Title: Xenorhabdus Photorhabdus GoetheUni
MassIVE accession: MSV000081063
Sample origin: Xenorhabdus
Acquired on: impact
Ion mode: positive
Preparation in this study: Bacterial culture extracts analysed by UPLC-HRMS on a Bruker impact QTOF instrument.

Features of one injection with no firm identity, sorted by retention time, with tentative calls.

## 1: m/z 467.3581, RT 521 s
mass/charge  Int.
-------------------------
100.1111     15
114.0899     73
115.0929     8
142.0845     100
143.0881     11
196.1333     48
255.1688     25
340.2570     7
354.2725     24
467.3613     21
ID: Small ions: 100.1111 C6H14N+. Formula candidates: C25H47N4O4+ 0.11.

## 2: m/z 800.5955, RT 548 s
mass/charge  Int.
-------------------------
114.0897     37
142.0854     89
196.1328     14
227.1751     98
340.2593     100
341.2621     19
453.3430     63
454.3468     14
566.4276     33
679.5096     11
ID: Ion C44H78N7O6+, likely [M+H]+ of C44H77N7O6; structure open. Class: Carboxylic acids and derivatives. (p = 0.85).
Candidates for C44H77N7O6 [M+H]+, with the chance of each: CNC(C(=O)N(C)C(C(=O)N(C)C(C(=O)N(C)C(C(=O)N(C)C(C(=O)N(C)C(C(=O)NCCc1ccccc1)C(C)C)C(C)C)C(C)C)C(C)C)C(C)C)C(C)C: 0.21 | CC(C)C(NC(=O)C(C(C)C)N(C)C)C(=O)N(C)C(C(=O)N(C)C(C(=O)N(C)C(C(=O)N(C)C(C(=O)NCCc1ccccc1)C(C)C)C(C)C)C(C)C)C(C)C (in silico): 0.07 | CNC(CC(C)C)C(=O)NC(C(=O)N(C)C(C(=O)N(C)C(C(=O)N(C)C(C(=O)N(C)C(C(=O)NCCc1ccccc1)C(C)C)C(C)C)C(C)C)C(C)C)C(C)C: 0.03 | something else: 0.69
Peak assignments: 114.0897 C6H12NO+ | 142.0854 C7H12NO2+ | 196.1328 C11H18NO2+

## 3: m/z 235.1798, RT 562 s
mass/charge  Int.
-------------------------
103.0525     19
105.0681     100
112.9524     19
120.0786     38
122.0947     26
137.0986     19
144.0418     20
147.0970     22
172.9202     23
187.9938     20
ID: Formula candidates: C14H23N2O+ 0.27.
